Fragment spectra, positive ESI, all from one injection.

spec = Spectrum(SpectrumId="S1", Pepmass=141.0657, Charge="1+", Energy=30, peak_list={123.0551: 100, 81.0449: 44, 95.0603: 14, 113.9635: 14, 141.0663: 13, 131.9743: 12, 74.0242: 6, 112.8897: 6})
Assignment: Tentatively imidazole propionate, O=C(O)CCc1c[nH]cn1 (C6H8N2O2, [M+H]+). Likely class: Azoles. Eluted at 1.3 min.
Annotated peaks: m/z 141.0663 precursor; m/z 123.0551 C6H7N2O+ (H2O lost); m/z 95.0603 C5H7N2+ (CH2O2 lost); m/z 81.0449 C4H5N2+ (C2H4O2 lost); m/z 74.0242 C2H4NO2+ (C4H5N lost)
Candidates for C6H8N2O2 [M+H]+, with the chance of each: imidazole propionate, O=C(O)CCc1c[nH]cn1 0.52; 2-(1,2-dihydropyrazin-2-yl)acetic acid, O=C(O)CC1C=NC=CN1 0.05; something else 0.43

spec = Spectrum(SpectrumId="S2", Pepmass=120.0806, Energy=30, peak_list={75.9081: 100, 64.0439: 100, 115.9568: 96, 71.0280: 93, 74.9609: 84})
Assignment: Ion formula probably C8H10N+. Some main peaks are unassigned, so the spectrum may be mixed. Eluted at 1.4 min.

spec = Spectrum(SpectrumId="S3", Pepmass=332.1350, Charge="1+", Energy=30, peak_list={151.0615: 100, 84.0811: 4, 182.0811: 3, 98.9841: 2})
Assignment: Formula candidates: C15H18N5O4+, score 0.86. Top candidate: [M+H]+ of C15H17N5O4. By mass alone: 151.0615 C6H7N4O+. Eluted at 1.4 min.

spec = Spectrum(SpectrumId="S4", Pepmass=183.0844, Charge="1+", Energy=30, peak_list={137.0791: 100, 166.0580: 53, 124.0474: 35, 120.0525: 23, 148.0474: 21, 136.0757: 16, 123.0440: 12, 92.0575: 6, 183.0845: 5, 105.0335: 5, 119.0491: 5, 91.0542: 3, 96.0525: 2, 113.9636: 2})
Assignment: Ion formula C9H12NO3+; adduct and structure open. The selected precursor is its M+1 isotope peak. Eluted at 1.4 min.

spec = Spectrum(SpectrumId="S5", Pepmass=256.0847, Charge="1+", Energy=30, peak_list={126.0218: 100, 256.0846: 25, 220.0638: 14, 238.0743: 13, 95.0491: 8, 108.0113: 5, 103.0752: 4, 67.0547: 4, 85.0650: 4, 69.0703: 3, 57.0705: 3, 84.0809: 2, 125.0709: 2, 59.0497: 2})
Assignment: Likely CC(C)(CO)C(O)C(=O)NCCS(=O)(=O)O (C8H17NO6S, [M+H]+). Likely class: Fatty Acyls. Eluted at 1.4 min.
Annotated peaks: m/z 256.0846 precursor; m/z 238.0743 C8H16NO5S+ (H2O lost); m/z 220.0638 C8H14NO4S+ (2 H2O lost); m/z 126.0218 C2H8NO3S+ (C6H10O3 lost); m/z 108.0113 C2H6NO2S+ (C6H12O4 lost); m/z 103.0752 C5H11O2+ from *C(O)C(C)(C)CO; m/z 95.0491 C6H7O+ (C2H11NO5S lost)
Candidates for C8H17NO6S [M+H]+, with the chance of each: CC(C)(CO)C(O)C(=O)NCCS(=O)(=O)O 0.73; something else 0.27

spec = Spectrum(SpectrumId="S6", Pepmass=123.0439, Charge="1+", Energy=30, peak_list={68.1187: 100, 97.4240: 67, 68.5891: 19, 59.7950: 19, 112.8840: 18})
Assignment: Ion formula C7H7O2+; adduct and structure open. May be an in-source fragment. Some main peaks are unassigned, so the spectrum may be mixed. Eluted at 1.4 min.

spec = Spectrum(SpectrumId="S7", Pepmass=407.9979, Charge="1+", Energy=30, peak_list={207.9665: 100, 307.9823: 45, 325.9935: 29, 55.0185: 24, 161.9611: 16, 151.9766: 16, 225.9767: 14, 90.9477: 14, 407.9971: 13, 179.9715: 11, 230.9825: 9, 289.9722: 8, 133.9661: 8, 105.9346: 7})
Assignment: Likely inorganic or metal-containing ion. Eluted at 1.4 min.

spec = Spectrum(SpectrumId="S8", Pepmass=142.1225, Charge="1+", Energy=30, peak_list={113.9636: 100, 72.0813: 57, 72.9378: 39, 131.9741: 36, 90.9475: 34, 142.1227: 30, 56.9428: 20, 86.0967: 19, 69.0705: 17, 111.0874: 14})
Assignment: Ion formula probably C8H16NO+. Some main peaks are unassigned, so the spectrum may be mixed. The spectrum may be mixed. Eluted at 1.4 min.

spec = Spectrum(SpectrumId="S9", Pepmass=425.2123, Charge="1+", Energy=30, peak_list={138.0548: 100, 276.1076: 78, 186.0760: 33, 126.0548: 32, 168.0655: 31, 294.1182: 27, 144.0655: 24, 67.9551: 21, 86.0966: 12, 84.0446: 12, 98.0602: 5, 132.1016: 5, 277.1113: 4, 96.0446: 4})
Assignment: By mass alone: 168.0655 C8H10NO3+, 144.0655 C6H10NO3+, 138.0548 C7H8NO2+, 126.0548 C6H8NO2+, 86.0966 C5H12N+, 84.0446 C4H6NO+. Eluted at 1.4 min.

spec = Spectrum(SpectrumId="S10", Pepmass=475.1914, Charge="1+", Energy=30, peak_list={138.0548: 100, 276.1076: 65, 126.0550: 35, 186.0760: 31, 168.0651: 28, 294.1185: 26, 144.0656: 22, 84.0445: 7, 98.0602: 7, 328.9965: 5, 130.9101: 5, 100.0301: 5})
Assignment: Formula candidates: C20H31N2O11+, score 0.81. If C20H31N2O11+: main product ions: 294.1185 C11H20NO8+, 276.1076 C11H18NO7+, 186.0760 C8H12NO4+, 168.0651 C8H10NO3+, 144.0656 C6H10NO3+, 138.0548 C7H8NO2+, 126.0550 C6H8NO2+, 98.0602 C5H8NO+, 84.0445 C4H6NO+. Eluted at 1.4 min.

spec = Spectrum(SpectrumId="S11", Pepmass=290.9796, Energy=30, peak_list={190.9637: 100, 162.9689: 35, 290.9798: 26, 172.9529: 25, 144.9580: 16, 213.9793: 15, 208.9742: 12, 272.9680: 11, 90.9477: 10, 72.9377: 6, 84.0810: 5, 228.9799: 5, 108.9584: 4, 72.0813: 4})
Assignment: Likely inorganic or metal-containing ion. Eluted at 1.5 min.

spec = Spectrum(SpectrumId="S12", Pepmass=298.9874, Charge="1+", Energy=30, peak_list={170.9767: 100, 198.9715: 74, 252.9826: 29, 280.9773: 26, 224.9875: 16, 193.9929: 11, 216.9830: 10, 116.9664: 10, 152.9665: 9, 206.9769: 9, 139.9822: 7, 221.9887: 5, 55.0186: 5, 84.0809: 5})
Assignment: Likely inorganic or metal-containing ion. Eluted at 1.5 min.

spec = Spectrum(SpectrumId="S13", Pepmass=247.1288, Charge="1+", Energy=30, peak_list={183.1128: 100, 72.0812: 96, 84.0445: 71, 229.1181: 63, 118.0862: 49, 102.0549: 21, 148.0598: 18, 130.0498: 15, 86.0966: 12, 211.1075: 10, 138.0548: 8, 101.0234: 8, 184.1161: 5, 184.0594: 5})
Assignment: Tentatively H-glu-val-oh, CC(C)C(NC(=O)C(N)CCC(=O)O)C(=O)O or a related isomer (C10H18N2O5, [M+H]+). Eluted at 1.5 min.
Annotated peaks: m/z 229.1181 C10H17N2O4+ (H2O lost); m/z 211.1075 C10H15N2O3+ (2 H2O lost); m/z 184.0594 C8H10NO4+ (C2H9NO lost); m/z 183.1128 C9H15N2O2+ (CH2O2 + H2O lost); m/z 148.0598 C5H10NO4+ (C5H9NO lost); m/z 138.0548 C7H8NO2+ (C3H11NO3 lost); m/z 130.0498 C5H8NO3+ (C5H11NO2 lost); m/z 118.0862 C5H12NO2+ (C5H7NO3 lost); m/z 102.0549 C4H8NO2+ (C6H11NO3 lost); m/z 101.0234 C4H5O3+ (C6H14N2O2 lost); m/z 86.0966 C5H12N+ (C5H7NO5 lost); m/z 84.0445 C4H6NO+ (C6H13NO4 lost); m/z 72.0812 C4H10N+ (C6H9NO5 lost)
Candidates for C10H18N2O5 [M+H]+, with the chance of each: H-glu-val-oh, CC(C)C(NC(=O)C(N)CCC(=O)O)C(=O)O 0.65; gamma-glutamylvaline, CC(C)C(NC(=O)CCC(N)C(=O)O)C(=O)O 0.04; something else 0.31

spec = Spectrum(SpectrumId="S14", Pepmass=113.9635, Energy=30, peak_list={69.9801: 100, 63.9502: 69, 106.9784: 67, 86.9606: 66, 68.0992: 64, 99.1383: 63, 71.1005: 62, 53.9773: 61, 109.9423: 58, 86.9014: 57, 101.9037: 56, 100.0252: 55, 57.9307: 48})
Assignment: Likely inorganic or metal-containing ion. The spectrum may be mixed. Eluted at 1.5 min.

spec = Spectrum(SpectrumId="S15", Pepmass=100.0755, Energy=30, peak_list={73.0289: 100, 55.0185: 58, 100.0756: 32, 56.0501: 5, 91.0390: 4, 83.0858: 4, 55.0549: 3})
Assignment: Ion formula C5H10NO+; adduct and structure open. Some main peaks are unassigned, so the spectrum may be mixed. Eluted at 1.5 min.

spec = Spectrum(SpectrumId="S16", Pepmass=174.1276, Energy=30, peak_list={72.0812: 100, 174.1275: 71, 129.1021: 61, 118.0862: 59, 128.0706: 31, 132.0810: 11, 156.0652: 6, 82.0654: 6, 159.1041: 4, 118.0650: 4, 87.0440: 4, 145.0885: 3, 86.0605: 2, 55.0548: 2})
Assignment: Ion formula C12H16N+; adduct and structure open. Eluted at 1.5 min.

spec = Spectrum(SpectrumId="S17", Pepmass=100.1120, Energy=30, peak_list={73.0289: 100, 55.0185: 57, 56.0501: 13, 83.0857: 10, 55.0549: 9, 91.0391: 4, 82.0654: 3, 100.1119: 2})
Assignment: Ion formula C6H14N+; adduct and structure open. May be an in-source fragment. Some main peaks are unassigned, so the spectrum may be mixed. The spectrum may be mixed. Eluted at 1.5 min.

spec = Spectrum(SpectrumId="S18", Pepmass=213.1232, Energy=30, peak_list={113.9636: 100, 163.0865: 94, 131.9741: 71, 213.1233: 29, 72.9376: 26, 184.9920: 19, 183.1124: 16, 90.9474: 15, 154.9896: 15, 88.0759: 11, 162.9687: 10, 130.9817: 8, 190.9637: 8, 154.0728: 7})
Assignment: Ion formula C10H17N2O3+; adduct and structure open. This scan alone may not settle the call. Some main peaks are unassigned, so the spectrum may be mixed. Eluted at 1.6 min.

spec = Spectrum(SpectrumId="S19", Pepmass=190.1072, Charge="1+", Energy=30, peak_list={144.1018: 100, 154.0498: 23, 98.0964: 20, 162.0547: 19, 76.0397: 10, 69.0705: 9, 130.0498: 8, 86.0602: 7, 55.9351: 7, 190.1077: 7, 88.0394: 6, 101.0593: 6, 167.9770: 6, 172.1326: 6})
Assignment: Ion formula C8H16NO4+; adduct and structure open. Likely class: Carboxylic acids and derivatives. This scan alone may not settle the call. Eluted at 1.6 min.
Annotated peaks: m/z 190.1077 precursor; m/z 144.1018 C7H14NO2+ (CH2O2 lost); m/z 130.0498 C5H8NO3+ (C3H8O lost); m/z 101.0593 C5H9O2+ (C3H7NO2 lost); m/z 98.0964 C6H12N+ (C2H4O4 lost); m/z 88.0394 C3H6NO2+ (C5H10O2 lost); m/z 86.0602 C4H8NO+ (C4H8O3 lost); m/z 76.0397 C2H6NO2+ (C6H10O2 lost); m/z 69.0705 C5H9+ (C3H7NO4 lost)

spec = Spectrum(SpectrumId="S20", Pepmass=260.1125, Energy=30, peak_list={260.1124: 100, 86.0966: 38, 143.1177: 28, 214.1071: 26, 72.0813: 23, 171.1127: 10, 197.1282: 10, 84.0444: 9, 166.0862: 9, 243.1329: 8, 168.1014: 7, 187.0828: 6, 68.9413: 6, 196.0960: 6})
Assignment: Ion formula probably C11H18NO6+. Eluted at 1.6 min.
Annotated peaks: m/z 260.1124 precursor; m/z 214.1071 C10H16NO4+ (CH2O2 lost); m/z 196.0960 C10H14NO3+ (CH2O2 + H2O lost); m/z 168.1014 C9H14NO2+ (C2H4O4 lost); m/z 166.0862 C9H12NO2+ (C2H6O4 lost); m/z 86.0966 C5H12N+ (C6H6O6 lost); m/z 84.0444 C4H6NO+ (C7H12O5 lost); m/z 72.0813 C4H10N+ (C7H8O6 lost)

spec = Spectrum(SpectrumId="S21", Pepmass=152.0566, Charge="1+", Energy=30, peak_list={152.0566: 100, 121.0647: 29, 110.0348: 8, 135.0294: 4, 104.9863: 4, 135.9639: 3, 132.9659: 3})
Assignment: Ion formula C5H6N5O+; adduct and structure open. Eluted at 1.6 min.

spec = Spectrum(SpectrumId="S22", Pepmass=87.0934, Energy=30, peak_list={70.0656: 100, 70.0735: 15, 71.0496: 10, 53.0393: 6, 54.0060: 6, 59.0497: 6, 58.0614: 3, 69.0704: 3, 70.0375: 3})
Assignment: By mass alone: 70.0656 C4H8N+. The spectrum may be mixed. Eluted at 1.6 min.

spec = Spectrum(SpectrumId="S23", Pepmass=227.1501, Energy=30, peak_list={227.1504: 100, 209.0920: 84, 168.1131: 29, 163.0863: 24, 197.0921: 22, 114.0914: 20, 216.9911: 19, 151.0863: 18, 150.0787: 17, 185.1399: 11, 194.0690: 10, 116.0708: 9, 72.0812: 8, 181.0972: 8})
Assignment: Ion formula probably C10H19N4O2+. This spectrum alone may not be enough to confirm it. The spectrum may be mixed. Eluted at 1.6 min.
Annotated peaks: m/z 227.1504 precursor; m/z 185.1399 C8H17N4O+ (C2H2O lost); m/z 181.0972 C9H13N2O2+ (CH6N2 lost); m/z 168.1131 C8H14N3O+ (C2H5NO lost); m/z 163.0863 C9H11N2O+ (CH8N2O lost); m/z 151.0863 C8H11N2O+ (C2H8N2O lost); m/z 150.0787 C8H10N2O+•; m/z 116.0708 C5H10NO2+ (C5H9N3 lost); m/z 114.0914 C6H12NO+ (C4H7N3O lost); m/z 72.0812 C4H10N+ (C6H9N3O2 lost)

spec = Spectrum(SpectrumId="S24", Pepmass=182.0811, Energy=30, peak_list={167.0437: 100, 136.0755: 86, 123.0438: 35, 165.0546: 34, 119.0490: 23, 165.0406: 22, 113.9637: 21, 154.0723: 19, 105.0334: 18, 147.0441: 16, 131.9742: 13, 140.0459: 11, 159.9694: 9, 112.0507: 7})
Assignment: Ion formula C9H12NO3+; adduct and structure open. The spectrum may be mixed. Eluted at 1.7 min.
Annotated peaks: m/z 165.0546 C9H9O3+ (NH3 lost); m/z 147.0441 C9H7O2+ (H2O + NH3 lost); m/z 140.0459 C7H8O3+•; m/z 136.0755 C8H10NO+ (CH2O2 lost); m/z 123.0438 C7H7O2+ (C2H5NO lost); m/z 119.0490 C8H7O+ (CH5NO2 lost); m/z 105.0334 C7H5O+ (C2H7NO2 lost)

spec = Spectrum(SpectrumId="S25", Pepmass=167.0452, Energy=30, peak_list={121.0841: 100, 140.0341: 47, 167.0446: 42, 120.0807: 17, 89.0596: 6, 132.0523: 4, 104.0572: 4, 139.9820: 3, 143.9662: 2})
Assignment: Ion formula probably C7H7N2O3+. This spectrum alone may not be enough to confirm it. Some main peaks are unassigned, so the spectrum may be mixed. The spectrum may be mixed. Eluted at 1.7 min.

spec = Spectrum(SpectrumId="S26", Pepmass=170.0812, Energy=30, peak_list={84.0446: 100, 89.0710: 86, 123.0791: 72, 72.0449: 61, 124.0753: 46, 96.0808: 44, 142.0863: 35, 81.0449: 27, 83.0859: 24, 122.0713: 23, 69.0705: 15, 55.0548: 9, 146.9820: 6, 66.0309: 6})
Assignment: Losses from the precursor: CO to 142.0863, CH2O2 to 124.0753, C2H2O3 to 96.0808. By mass alone: 142.0863 C7H12NO2+, 122.0713 C6H8N3+, 96.0808 C6H10N+, 89.0710 C3H9N2O+, 84.0446 C4H6NO+, 83.0859 C6H11+, 72.0449 C3H6NO+, 69.0705 C5H9+, 55.0548 C4H7+. The spectrum may be mixed. Eluted at 1.7 min.

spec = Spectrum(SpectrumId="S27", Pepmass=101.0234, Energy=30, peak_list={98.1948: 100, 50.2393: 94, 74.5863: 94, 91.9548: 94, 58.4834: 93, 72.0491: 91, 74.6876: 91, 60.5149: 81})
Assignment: Ion formula probably C4H5O3+. May be an in-source fragment. Some main peaks are unassigned, so the spectrum may be mixed. Eluted at 1.7 min.

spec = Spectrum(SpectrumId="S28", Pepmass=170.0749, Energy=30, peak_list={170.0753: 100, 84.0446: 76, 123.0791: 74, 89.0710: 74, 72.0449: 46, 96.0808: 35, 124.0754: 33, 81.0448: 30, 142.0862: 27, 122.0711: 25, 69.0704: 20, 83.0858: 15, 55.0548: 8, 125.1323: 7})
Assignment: Ion formula probably C7H12N3S+. This spectrum alone may not be enough to confirm it. The spectrum may be mixed. Eluted at 1.7 min.

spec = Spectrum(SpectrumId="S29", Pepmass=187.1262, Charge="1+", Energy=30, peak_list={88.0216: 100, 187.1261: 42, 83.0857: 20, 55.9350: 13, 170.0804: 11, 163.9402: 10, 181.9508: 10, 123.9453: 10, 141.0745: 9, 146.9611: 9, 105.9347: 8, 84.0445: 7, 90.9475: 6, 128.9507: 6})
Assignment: Tentatively 3-cyclohexyl-1,1-dimethylthiourea, CN(C)C(=S)NC1CCCCC1 or a related isomer (C9H18N2S, [M+H]+). Eluted at 1.8 min.
Annotated peaks: m/z 187.1261 precursor; m/z 88.0216 C3H6NS+ (C6H13N lost); m/z 83.0857 C6H11+ (C3H8N2S lost)
Candidates for C9H18N2S [M+H]+, with the chance of each: 3-cyclohexyl-1,1-dimethylthiourea, CN(C)C(=S)NC1CCCCC1 0.34; something else 0.66

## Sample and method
Instrument: Thermo Scientific Q Exactive Plus
